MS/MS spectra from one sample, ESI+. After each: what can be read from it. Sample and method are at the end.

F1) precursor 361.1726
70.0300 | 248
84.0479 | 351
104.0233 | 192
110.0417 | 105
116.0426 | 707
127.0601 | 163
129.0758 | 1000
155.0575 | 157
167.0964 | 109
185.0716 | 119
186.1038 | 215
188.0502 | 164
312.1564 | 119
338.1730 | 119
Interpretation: Formula: undetermined. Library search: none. It comes off at 51 s.

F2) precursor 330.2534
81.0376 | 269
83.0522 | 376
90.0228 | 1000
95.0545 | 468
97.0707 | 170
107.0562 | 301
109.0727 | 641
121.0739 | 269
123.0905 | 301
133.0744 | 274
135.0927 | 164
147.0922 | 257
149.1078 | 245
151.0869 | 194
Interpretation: By mass alone: 151.0869 C8H11N2O+, 149.1078 C9H13N2+, 147.0922 C9H11N2+. Formula: undetermined. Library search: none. It comes off at 261 s.

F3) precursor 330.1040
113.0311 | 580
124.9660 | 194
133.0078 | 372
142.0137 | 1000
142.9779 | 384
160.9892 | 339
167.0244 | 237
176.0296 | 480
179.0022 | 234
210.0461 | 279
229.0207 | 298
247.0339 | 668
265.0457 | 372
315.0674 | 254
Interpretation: Formula: undetermined. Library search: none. It comes off at 253 s.

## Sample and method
Source: Bacillus sp.
Acquired on: impact HD
Preparation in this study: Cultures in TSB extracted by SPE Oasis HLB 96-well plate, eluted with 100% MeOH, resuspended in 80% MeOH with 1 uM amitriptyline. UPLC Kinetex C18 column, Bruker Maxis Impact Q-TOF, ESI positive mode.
This injection: medium: TSB; setting: human skin isolate; material: culture extract of skin isolate; extract: SPE HLB, 100% MeOH elution
Project: Human Skin Microbiome Isolates
